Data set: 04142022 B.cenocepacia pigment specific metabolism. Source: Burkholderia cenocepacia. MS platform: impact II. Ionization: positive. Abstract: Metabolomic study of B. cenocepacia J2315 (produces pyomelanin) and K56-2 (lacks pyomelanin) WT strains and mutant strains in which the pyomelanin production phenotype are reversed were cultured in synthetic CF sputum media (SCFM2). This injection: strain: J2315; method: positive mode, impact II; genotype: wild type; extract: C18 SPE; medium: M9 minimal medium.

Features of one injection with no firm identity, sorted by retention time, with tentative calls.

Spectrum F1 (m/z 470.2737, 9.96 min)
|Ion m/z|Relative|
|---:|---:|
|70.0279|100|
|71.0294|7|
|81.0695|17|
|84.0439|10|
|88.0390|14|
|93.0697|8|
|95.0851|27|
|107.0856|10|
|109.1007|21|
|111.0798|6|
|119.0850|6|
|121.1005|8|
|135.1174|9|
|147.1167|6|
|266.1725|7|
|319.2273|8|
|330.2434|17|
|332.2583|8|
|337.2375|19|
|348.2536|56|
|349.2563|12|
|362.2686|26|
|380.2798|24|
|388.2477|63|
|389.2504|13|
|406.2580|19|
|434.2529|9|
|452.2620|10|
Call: Likely formula C24H39NO8 ([M+H]+, ion C24H40NO8+). (p = 0.80).
Peak formulas, by exact mass: 70.0279 C3H4NO+ | 81.0695 C6H9+ | 84.0439 C4H6NO+ | 88.0390 C3H6NO2+ | 93.0697 C7H9+ | 95.0851 C7H11+ | 107.0856 C8H11+ | 109.1007 C8H13+ | 111.0798 C7H11O+ | 119.0850 C9H11+ | 121.1005 C9H13+ | 147.1167 C11H15+ | 362.2686 C22H36NO3+ | 388.2477 C23H34NO4+ | 406.2580 C23H36NO5+ | 434.2529 C24H36NO6+ | 452.2620 C24H38NO7+

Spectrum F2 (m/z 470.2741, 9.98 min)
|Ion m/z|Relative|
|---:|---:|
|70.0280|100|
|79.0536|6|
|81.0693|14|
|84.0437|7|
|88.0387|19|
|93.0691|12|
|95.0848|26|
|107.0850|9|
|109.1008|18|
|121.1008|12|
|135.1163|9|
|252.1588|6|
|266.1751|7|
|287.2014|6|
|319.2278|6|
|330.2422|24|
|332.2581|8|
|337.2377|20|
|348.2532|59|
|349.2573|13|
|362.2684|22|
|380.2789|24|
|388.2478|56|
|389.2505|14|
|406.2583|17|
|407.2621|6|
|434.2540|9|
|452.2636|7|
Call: Likely formula C24H39NO8 ([M+H]+, ion C24H40NO8+). (p = 0.80).
Peak formulas, by exact mass: 70.0280 C3H4NO+ | 79.0536 C6H7+ | 81.0693 C6H9+ | 84.0437 C4H6NO+ | 88.0387 C3H6NO2+ | 93.0691 C7H9+ | 95.0848 C7H11+ | 107.0850 C8H11+ | 109.1008 C8H13+ | 121.1008 C9H13+ | 135.1163 C10H15+ | 252.1588 C14H22NO3+ | 330.2422 C21H32NO2+ | 332.2581 C21H34NO2+ | 337.2377 C23H31NO+• | 362.2684 C22H36NO3+ | 380.2789 C22H38NO4+ | 388.2478 C23H34NO4+ | 406.2583 C23H36NO5+ | 452.2636 C24H38NO7+

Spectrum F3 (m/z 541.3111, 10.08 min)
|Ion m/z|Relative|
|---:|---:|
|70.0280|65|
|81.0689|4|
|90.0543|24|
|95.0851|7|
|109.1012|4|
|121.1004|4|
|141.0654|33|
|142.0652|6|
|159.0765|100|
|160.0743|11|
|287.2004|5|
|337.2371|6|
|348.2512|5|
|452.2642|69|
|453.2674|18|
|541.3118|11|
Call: Tentative composition C27H45N2O9+. (p = 0.68).
Peak formulas, by exact mass: 70.0280 C3H4NO+ | 81.0689 C6H9+ | 90.0543 C3H8NO2+ | 95.0851 C7H11+ | 109.1012 C8H13+ | 121.1004 C9H13+ | 141.0654 C6H9N2O2+ | 142.0652 C10H8N+ | 159.0765 C6H11N2O3+ | 160.0743 C10H10NO+ | 348.2512 C21H34NO3+ | 452.2642 C27H36N2O4+• | 541.3118 precursor

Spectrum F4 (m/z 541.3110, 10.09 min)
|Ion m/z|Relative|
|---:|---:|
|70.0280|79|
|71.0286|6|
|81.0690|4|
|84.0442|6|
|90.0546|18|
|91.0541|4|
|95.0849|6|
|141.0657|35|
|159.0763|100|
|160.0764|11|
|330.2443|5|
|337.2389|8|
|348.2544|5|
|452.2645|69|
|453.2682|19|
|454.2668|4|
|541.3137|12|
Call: Tentative composition C27H45N2O9+. (p = 0.68).
Peak formulas, by exact mass: 70.0280 C3H4NO+ | 81.0690 C6H9+ | 84.0442 C4H6NO+ | 90.0546 C3H8NO2+ | 91.0541 C7H7+ | 95.0849 C7H11+ | 141.0657 C6H9N2O2+ | 159.0763 C6H11N2O3+ | 452.2645 C27H36N2O4+• | 541.3137 precursor

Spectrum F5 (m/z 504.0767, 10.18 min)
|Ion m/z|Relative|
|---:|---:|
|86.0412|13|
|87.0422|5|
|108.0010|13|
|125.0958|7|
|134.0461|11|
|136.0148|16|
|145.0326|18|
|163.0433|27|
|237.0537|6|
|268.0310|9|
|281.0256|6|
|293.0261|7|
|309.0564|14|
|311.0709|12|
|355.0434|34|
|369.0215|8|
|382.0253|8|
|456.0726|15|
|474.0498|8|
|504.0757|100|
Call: Mass differences fit CH4S to 456.0726. Fragments with one fitting formula: 134.0461 C5H4N5+, 125.0958 C8H13O+.

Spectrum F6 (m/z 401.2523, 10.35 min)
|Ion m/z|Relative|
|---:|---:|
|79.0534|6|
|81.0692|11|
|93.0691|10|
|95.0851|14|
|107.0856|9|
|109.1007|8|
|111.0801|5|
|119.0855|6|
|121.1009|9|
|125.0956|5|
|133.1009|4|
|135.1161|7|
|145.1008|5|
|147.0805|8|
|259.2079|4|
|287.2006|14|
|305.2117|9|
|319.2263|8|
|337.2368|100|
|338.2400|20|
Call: Likely formula C21H36O7 ([M+H]+, ion C21H37O7+). (p = 0.78).
Peak formulas, by exact mass: 79.0534 C6H7+ | 81.0692 C6H9+ | 93.0691 C7H9+ | 95.0851 C7H11+ | 107.0856 C8H11+ | 109.1007 C8H13+ | 111.0801 C7H11O+ | 119.0855 C9H11+ | 121.1009 C9H13+ | 125.0956 C8H13O+ | 133.1009 C10H13+ | 135.1161 C10H15+ | 145.1008 C11H13+ | 147.0805 C10H11O+ | 319.2263 C20H31O3+ | 337.2368 C20H33O4+

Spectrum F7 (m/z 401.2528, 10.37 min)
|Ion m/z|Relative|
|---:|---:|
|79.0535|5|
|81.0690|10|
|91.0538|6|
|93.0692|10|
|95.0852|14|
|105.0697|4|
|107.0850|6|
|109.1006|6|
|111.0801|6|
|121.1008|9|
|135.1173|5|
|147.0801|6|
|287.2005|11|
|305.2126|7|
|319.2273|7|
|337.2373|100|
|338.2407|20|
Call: Likely formula C21H36O7 ([M+H]+, ion C21H37O7+).

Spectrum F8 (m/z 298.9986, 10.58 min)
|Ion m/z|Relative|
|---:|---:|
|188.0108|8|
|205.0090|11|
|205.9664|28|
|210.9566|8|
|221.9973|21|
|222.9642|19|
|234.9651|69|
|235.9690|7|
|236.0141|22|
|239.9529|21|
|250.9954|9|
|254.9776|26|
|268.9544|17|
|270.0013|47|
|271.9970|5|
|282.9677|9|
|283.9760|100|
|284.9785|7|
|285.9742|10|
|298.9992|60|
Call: Likely inorganic or metal-containing ion. (p = 0.80)

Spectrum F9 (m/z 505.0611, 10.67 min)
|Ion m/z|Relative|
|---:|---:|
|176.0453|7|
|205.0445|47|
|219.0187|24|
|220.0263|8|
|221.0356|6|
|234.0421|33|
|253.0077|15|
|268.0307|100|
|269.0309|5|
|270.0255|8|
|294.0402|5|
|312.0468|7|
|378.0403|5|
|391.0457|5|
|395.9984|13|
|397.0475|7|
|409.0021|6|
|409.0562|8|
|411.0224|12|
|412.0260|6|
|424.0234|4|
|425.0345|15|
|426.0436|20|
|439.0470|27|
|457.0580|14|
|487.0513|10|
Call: Mass differences fit CH4S to 457.0580.

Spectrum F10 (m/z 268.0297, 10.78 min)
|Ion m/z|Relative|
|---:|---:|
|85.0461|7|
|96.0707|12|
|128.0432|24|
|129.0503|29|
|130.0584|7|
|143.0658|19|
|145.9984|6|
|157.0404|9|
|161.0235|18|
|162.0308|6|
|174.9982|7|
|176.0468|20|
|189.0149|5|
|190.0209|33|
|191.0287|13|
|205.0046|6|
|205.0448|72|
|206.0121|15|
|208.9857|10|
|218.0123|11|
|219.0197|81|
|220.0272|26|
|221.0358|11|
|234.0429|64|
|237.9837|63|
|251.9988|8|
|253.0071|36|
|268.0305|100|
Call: Mass differences fit H2S to 234.0429, CH4S to 220.0272.

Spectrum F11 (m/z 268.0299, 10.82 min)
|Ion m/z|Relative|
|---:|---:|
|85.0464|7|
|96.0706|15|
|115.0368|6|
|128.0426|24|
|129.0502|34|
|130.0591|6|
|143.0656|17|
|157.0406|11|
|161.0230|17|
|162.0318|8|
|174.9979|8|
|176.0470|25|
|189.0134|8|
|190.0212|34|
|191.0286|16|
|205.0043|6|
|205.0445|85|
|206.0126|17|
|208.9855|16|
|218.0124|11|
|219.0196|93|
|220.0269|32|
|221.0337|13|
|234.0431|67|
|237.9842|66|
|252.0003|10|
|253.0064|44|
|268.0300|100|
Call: Mass differences fit H2S to 234.0431, CH4S to 220.0269.

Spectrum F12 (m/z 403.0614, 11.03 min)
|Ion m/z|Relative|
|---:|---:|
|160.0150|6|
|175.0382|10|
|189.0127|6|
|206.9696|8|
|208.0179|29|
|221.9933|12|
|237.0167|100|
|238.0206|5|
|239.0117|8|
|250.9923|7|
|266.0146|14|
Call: Candidate ion formulas, none certain: C15H19N2O7S2+, score 0.50; C17H16N4O4PS+, score 0.09. Top candidate: [M+H]+ of C15H18N2O7S2. Assuming C15H19N2O7S2+: main product ions: 266.0146 C8H12NO5S2+, 239.0117 C9H7N2O4S+, 206.9696 C4H3N2O6S+, 189.0127 C5H5N2O6+, 175.0382 C10H7O3+.

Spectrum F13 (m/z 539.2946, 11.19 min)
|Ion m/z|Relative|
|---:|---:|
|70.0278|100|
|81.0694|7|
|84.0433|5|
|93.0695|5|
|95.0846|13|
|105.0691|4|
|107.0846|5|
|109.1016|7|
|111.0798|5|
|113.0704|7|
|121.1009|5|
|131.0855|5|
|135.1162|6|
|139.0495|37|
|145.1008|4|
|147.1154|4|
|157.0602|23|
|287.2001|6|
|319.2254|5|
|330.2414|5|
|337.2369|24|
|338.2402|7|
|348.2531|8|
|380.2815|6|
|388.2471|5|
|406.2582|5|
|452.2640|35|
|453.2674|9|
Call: Tentative composition C27H43N2O9+. (p = 0.59).
Peak formulas, by exact mass: 70.0278 C3H4NO+ | 81.0694 C6H9+ | 84.0433 C4H6NO+ | 93.0695 C7H9+ | 95.0846 C7H11+ | 105.0691 C8H9+ | 107.0846 C8H11+ | 109.1016 C8H13+ | 111.0798 C7H11O+ | 113.0704 C5H9N2O+ | 121.1009 C9H13+ | 131.0855 C10H11+ | 135.1162 C10H15+ | 139.0495 C6H7N2O2+ | 145.1008 C11H13+ | 147.1154 C11H15+ | 157.0602 C6H9N2O3+ | 287.2001 C19H27O2+ | 319.2254 C20H31O3+ | 330.2414 C21H32NO2+ | 337.2369 C20H33O4+ | 388.2471 C23H34NO4+ | 406.2582 C23H36NO5+

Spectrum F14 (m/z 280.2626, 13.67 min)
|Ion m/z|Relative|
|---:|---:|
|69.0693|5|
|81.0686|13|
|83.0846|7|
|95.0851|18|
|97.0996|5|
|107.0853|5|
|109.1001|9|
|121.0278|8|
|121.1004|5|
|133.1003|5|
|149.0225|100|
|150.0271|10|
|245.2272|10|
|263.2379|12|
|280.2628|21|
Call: The ion is C18H34NO+. This scan alone may not settle the call. Much of the strong signal is not assigned to this ion.

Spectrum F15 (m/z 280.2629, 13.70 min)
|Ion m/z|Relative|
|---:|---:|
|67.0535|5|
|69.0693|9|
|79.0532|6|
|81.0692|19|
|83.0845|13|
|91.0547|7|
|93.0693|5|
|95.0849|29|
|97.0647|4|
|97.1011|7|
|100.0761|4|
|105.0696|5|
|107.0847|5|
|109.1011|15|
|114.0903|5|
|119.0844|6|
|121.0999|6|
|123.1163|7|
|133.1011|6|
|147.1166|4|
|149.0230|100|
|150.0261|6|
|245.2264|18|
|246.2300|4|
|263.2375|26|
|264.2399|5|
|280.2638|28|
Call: The ion is C18H34NO+.

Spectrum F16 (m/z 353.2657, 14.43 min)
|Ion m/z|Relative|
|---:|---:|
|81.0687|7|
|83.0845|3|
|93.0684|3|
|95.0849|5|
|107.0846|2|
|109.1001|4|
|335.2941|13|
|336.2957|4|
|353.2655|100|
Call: Tentative composition C19H38NaO4+. This ion alone may not settle the call. (p = 0.80).
Peak formulas, by exact mass: 81.0687 C6H9+ | 83.0845 C6H11+ | 95.0849 C7H11+ | 107.0846 C8H11+ | 109.1001 C8H13+ | 353.2655 precursor

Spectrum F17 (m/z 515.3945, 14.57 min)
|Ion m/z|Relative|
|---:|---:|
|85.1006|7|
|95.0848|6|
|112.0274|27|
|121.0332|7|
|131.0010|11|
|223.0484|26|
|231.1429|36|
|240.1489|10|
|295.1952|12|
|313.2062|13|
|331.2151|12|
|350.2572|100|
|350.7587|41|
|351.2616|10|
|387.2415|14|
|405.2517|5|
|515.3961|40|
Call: Fragments with one fitting formula: 95.0848 C7H11+, 85.1006 C6H13+.

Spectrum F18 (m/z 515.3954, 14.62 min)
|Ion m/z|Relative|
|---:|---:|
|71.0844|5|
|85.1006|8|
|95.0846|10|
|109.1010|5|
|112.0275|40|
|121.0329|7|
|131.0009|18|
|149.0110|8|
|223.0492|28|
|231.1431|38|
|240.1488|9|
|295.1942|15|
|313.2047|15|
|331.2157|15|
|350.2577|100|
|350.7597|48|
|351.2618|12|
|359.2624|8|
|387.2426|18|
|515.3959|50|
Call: Fragments with one fitting formula: 109.1010 C8H13+, 85.1006 C6H13+.

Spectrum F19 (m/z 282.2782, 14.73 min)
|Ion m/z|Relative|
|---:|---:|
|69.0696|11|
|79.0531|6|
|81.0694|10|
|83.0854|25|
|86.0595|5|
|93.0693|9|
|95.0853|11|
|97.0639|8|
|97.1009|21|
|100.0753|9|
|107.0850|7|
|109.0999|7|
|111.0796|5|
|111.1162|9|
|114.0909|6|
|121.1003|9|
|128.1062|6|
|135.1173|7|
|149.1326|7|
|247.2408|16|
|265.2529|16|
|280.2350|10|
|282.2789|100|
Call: Likely formula C18H35NO ([M+H]+, ion C18H36NO+). Likely class: Fatty Acyls. (p = 0.77).
Peak formulas, by exact mass: 69.0696 C5H9+ | 79.0531 C6H7+ | 81.0694 C6H9+ | 83.0854 C6H11+ | 86.0595 C4H8NO+ | 93.0693 C7H9+ | 95.0853 C7H11+ | 97.0639 C6H9O+ | 97.1009 C7H13+ | 100.0753 C5H10NO+ | 107.0850 C8H11+ | 109.0999 C8H13+ | 111.0796 C7H11O+ | 111.1162 C8H15+ | 114.0909 C6H12NO+ | 121.1003 C9H13+ | 128.1062 C7H14NO+ | 149.1326 C11H17+ | 247.2408 C18H31+ | 282.2789 precursor
